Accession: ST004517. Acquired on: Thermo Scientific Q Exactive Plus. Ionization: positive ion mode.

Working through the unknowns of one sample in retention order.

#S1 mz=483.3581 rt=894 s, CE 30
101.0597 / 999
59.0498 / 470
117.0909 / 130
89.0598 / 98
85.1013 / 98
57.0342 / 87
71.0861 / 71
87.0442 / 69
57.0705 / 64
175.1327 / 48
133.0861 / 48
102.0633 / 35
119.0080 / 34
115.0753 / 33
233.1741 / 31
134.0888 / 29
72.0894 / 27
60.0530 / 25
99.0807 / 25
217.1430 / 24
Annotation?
Low-mass fragments fit 117.0909 C6H13O2+, 101.0597 C5H9O2+, 89.0598 C4H9O2+, 87.0442 C4H7O2+, 85.1013 C6H13+, 71.0861 C5H11+, 59.0498 C3H7O+, 57.0705 C4H9+. Candidate ion formulas, none certain: C28H52O4P+ (score 0.08, explains 80%). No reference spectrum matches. The spectrum may be mixed.

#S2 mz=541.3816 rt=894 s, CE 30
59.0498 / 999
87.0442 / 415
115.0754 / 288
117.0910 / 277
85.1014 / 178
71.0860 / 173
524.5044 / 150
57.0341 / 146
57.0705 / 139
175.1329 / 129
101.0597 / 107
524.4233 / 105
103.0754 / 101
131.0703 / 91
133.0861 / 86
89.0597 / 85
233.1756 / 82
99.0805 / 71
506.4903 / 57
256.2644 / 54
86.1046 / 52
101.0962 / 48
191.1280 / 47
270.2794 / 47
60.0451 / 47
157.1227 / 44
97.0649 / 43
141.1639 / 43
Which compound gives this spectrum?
Low-mass fragments fit 131.0703 C6H11O3+, 117.0910 C6H13O2+, 115.0754 C6H11O2+, 103.0754 C5H11O2+, 101.0597 C5H9O2+, 99.0805 C6H11O+, 89.0597 C4H9O2+, 87.0442 C4H7O2+, 85.1014 C6H13+, 71.0860 C5H11+, 59.0498 C3H7O+, 57.0705 C4H9+, 57.0341 C3H5O+. Candidate ion formulas, none certain: C24H53N4O9+ (score 0.39, explains 88%). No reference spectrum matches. The spectrum may be mixed.

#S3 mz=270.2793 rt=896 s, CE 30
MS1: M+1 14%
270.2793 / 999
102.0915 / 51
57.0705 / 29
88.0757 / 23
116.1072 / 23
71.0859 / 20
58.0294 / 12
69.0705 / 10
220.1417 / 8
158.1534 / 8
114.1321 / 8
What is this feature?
[M+H]+ of C17H35NO; a weak lead is Heptadecanamide, CCCCCCCCCCCCCCCCC(N)=O or something close to it. Class: Fatty Acyls. (p = 0.56).
Assigned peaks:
- 270.2793 C17H36NO+ (precursor)
- 158.1534 C9H20NO+
- 116.1072 C6H14NO+
- 102.0915 C5H12NO+
- 88.0757 C4H10NO+
- 71.0859 C5H11+
- 69.0705 C5H9+
- 58.0294 C2H4NO+
- 57.0705 C4H9+
Possible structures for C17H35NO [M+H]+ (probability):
- Heptadecanamide, CCCCCCCCCCCCCCCCC(N)=O 56%
- something else 44%

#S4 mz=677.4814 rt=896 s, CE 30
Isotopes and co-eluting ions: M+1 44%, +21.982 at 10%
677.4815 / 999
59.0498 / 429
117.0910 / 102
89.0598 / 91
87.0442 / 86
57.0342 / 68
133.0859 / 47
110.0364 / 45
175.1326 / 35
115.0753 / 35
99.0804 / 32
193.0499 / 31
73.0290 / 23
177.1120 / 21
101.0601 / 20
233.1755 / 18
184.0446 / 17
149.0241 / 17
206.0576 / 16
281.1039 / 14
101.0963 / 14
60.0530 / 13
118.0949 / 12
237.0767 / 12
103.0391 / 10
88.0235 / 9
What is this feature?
Likely formula C34H70O11 ([M+Na]+, ion C34H70NaO11+). This ion alone may not settle the call. (p = 0.74).
Assigned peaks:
- 677.4815 C34H70NaO11+ (precursor)
- 233.1755 C12H25O4+
- 193.0499 C10H9O4+
- 177.1120 C8H17O4+
- 175.1326 C9H19O3+
- 117.0910 C6H13O2+
- 115.0753 C6H11O2+
- 110.0364 C6H6O2+•
- 101.0601 C5H9O2+
- 99.0804 C6H11O+
- 89.0598 C4H9O2+
- 87.0442 C4H7O2+
- 73.0290 C3H5O2+
- 59.0498 C3H7O+
- 57.0342 C3H5O+

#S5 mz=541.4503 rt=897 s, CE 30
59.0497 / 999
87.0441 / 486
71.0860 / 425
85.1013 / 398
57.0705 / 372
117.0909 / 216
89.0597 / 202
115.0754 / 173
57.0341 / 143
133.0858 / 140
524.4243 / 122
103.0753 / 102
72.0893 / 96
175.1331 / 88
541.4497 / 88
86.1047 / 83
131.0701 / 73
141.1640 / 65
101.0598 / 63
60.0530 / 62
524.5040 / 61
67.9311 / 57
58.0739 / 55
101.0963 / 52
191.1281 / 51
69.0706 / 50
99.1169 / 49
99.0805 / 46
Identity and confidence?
Likely formula C28H58O8 ([M+NH4]+, ion C28H62NO8+). Class: Organooxygen compounds. The selected precursor is its M+1 isotope peak. (p = 0.87) The spectrum may be mixed.

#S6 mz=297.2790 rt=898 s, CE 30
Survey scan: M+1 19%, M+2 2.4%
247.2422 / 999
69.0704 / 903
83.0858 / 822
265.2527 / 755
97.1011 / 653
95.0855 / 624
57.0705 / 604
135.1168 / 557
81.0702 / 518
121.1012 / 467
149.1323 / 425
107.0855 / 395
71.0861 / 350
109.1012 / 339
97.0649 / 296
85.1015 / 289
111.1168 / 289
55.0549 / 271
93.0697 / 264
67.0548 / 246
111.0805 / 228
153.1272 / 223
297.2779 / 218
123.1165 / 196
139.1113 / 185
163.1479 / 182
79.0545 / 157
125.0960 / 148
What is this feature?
Tentatively the lipid FA 18:1 methyl ester (C19H36O2, [M+H]+). (p = 0.65).
Assigned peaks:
- 297.2779 C19H37O2+ (precursor)
- 265.2527 C18H33O+ (CH4O lost)
- 247.2422 C18H31+ (CH6O2 lost)
- 163.1479 C12H19+
- 153.1272 C10H17O+
- 149.1323 C11H17+
- 139.1113 C9H15O+
- 135.1168 C10H15+
- 125.0960 C8H13O+
- 123.1165 C9H15+
- 121.1012 C9H13+
- 111.1168 C8H15+
- 111.0805 C7H11O+
- 109.1012 C8H13+
- 107.0855 C8H11+
- 97.1011 C7H13+
- 97.0649 C6H9O+
- 95.0855 C7H11+
- 93.0697 C7H9+
- 85.1015 C6H13+
- 83.0858 C6H11+
- 81.0702 C6H9+
- 79.0545 C6H7+
- 71.0861 C5H11+
- 69.0704 C5H9+
- 67.0548 C5H7+
- 57.0705 C4H9+
- 55.0549 C4H7+

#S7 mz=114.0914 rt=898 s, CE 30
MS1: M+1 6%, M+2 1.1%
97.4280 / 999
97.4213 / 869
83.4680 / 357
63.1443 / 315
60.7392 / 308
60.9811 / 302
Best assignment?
Best ion formula, uncertain: C6H12NO+. This scan alone may not settle the call. Some main peaks are unassigned, so the spectrum may be mixed.

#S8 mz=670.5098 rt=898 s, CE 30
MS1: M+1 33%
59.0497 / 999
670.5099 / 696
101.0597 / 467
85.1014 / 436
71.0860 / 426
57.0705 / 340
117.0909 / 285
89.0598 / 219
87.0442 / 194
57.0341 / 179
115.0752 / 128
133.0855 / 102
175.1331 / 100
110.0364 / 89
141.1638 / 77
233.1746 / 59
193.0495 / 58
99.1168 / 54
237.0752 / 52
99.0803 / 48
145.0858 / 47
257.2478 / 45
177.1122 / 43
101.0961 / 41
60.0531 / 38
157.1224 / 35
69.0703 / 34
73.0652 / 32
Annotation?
Likely formula C34H68O11 ([M+NH4]+, ion C34H72NO11+). (p = 0.88).
Assigned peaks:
- 670.5099 C34H72NO11+ (precursor)
- 257.2478 C16H33O2+
- 237.0752 C12H13O5+
- 233.1746 C12H25O4+
- 193.0495 C10H9O4+
- 177.1122 C8H17O4+
- 175.1331 C9H19O3+
- 145.0858 C7H13O3+
- 141.1638 C10H21+
- 117.0909 C6H13O2+
- 115.0752 C6H11O2+
- 101.0961 C6H13O+
- 101.0597 C5H9O2+
- 99.1168 C7H15+
- 99.0803 C6H11O+
- 89.0598 C4H9O2+
- 87.0442 C4H7O2+
- 85.1014 C6H13+
- 71.0860 C5H11+
- 59.0497 C3H7O+
- 57.0705 C4H9+
- 57.0341 C3H5O+

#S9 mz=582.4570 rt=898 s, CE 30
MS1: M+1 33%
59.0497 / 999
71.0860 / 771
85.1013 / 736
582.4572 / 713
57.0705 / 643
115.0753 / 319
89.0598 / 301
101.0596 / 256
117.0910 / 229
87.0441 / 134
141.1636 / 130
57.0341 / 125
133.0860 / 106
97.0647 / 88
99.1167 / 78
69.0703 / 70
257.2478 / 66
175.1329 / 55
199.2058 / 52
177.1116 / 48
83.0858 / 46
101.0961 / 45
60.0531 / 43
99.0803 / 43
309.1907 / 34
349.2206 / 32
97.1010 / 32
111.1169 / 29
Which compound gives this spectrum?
Likely formula C30H60O9 ([M+NH4]+, ion C30H64NO9+). (p = 0.77).
Assigned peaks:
- 582.4572 C30H64NO9+ (precursor)
- 257.2478 C16H33O2+
- 199.2058 C13H27O+
- 177.1116 C8H17O4+
- 175.1329 C9H19O3+
- 141.1636 C10H21+
- 117.0910 C6H13O2+
- 115.0753 C6H11O2+
- 101.0961 C6H13O+
- 101.0596 C5H9O2+
- 99.1167 C7H15+
- 99.0803 C6H11O+
- 97.0647 C6H9O+
- 89.0598 C4H9O2+
- 87.0441 C4H7O2+
- 85.1013 C6H13+
- 83.0858 C6H11+
- 71.0860 C5H11+
- 69.0703 C5H9+
- 59.0497 C3H7O+
- 57.0705 C4H9+
- 57.0341 C3H5O+

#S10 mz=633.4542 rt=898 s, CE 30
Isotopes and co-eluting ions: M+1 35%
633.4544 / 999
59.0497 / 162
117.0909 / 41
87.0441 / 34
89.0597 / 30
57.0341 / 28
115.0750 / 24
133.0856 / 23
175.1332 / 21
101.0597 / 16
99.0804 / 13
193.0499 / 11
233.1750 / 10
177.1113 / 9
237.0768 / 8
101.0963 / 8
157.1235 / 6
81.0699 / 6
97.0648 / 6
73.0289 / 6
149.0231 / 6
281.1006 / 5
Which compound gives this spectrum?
Likely formula C32H66O10 ([M+Na]+, ion C32H66NaO10+). Class: Organooxygen compounds. This ion alone may not settle the call. (p = 0.89).
Assigned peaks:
- 633.4544 C32H66NaO10+ (precursor)
- 233.1750 C12H25O4+
- 193.0499 C10H9O4+
- 177.1113 C8H17O4+
- 175.1332 C9H19O3+
- 117.0909 C6H13O2+
- 115.0750 C6H11O2+
- 101.0963 C6H13O+
- 101.0597 C5H9O2+
- 99.0804 C6H11O+
- 89.0597 C4H9O2+
- 87.0441 C4H7O2+
- 59.0497 C3H7O+
- 57.0341 C3H5O+

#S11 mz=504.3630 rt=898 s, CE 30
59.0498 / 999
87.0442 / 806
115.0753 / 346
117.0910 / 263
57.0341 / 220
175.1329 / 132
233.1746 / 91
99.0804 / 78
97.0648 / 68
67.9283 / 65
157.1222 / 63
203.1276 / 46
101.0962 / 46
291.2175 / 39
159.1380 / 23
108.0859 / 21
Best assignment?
Low-mass fragments fit 157.1222 C9H17O2+, 117.0910 C6H13O2+, 115.0753 C6H11O2+, 99.0804 C6H11O+, 97.0648 C6H9O+, 87.0442 C4H7O2+, 59.0498 C3H7O+, 57.0341 C3H5O+. No confident formula. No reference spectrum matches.

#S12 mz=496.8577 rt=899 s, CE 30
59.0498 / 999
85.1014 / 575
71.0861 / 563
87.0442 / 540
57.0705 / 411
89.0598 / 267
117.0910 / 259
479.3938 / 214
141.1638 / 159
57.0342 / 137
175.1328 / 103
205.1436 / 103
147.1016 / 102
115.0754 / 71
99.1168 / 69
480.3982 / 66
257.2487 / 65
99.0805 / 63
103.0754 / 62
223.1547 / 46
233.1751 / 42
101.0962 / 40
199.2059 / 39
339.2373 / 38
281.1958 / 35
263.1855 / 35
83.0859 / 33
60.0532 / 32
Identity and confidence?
Low-mass fragments fit 147.1016 C7H15O3+, 141.1638 C10H21+, 117.0910 C6H13O2+, 115.0754 C6H11O2+, 103.0754 C5H11O2+, 99.1168 C7H15+, 99.0805 C6H11O+, 89.0598 C4H9O2+, 87.0442 C4H7O2+, 85.1014 C6H13+, 71.0861 C5H11+, 59.0498 C3H7O+, 57.0705 C4H9+. No confident formula. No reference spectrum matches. The spectrum may be mixed.

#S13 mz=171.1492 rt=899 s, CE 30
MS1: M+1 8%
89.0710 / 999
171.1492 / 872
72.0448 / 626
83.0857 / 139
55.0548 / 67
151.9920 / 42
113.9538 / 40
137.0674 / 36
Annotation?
Likely formula C9H18N2O ([M+H]+, ion C9H19N2O+). (p = 0.90).
Assigned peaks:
- 171.1492 C9H19N2O+ (precursor)
- 89.0710 C3H9N2O+ (C6H10 lost)
- 83.0857 C6H11+ (C3H8N2O lost)
- 72.0448 C3H6NO+ (C6H13N lost)
- 55.0548 C4H7+
Possible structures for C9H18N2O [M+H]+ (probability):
- 3-Cyclohexyl-1,1-dimethylurea, CN(C)C(=O)NC1CCCCC1 28%
- something else 72%

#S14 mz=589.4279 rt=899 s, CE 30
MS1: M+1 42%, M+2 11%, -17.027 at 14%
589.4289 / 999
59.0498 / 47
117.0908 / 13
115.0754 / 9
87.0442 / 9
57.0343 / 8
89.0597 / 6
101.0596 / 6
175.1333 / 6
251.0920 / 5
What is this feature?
Likely formula C30H62O9 ([M+Na]+, ion C30H62NaO9+). Class: Organooxygen compounds. This ion alone may not settle the call. (p = 0.87).
Assigned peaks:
- 589.4289 C30H62NaO9+ (precursor)
- 175.1333 C9H19O3+
- 117.0908 C6H13O2+
- 115.0754 C6H11O2+
- 101.0596 C5H9O2+
- 89.0597 C4H9O2+
- 87.0442 C4H7O2+
- 59.0498 C3H7O+
- 57.0343 C3H5O+

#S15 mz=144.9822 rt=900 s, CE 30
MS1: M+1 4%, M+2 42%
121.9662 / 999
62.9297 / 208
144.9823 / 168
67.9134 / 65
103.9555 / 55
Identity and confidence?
Likely inorganic or metal-containing ion. (p = 0.80)

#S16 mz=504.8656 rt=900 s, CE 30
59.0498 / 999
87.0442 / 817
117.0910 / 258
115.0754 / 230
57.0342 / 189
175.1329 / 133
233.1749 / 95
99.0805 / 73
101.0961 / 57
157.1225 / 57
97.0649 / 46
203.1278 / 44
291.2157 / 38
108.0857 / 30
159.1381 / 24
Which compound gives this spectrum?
Low-mass fragments fit 157.1225 C9H17O2+, 117.0910 C6H13O2+, 115.0754 C6H11O2+, 101.0961 C6H13O+, 99.0805 C6H11O+, 87.0442 C4H7O2+, 59.0498 C3H7O+, 57.0342 C3H5O+. No confident formula. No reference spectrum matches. The spectrum may be mixed.

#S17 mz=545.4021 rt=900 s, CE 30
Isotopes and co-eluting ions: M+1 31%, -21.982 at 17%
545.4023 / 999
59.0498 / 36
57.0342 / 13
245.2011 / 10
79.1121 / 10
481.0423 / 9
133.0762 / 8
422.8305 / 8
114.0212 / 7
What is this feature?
The ion is C28H58NaO8+. This ion alone may not settle the call.

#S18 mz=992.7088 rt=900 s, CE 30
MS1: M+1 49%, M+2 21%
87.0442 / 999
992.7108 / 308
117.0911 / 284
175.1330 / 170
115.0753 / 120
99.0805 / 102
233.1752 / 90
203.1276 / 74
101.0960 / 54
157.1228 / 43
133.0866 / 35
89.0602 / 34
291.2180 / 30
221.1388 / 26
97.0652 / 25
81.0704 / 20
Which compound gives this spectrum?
Low-mass fragments fit 117.0911 C6H13O2+, 115.0753 C6H11O2+, 101.0960 C6H13O+, 99.0805 C6H11O+, 87.0442 C4H7O2+. No confident formula. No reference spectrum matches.

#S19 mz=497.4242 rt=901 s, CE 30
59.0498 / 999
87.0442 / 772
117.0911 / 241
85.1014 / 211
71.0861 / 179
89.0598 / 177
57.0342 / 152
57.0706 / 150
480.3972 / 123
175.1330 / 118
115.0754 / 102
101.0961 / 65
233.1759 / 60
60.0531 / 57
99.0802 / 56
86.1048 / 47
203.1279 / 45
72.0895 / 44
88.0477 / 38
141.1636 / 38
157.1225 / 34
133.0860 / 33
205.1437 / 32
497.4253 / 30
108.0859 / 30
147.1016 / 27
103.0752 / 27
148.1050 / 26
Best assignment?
Likely formula C26H54O7 ([M+NH4]+, ion C26H58NO7+). The selected precursor is its M+1 isotope peak. (p = 0.89) The spectrum may be mixed.
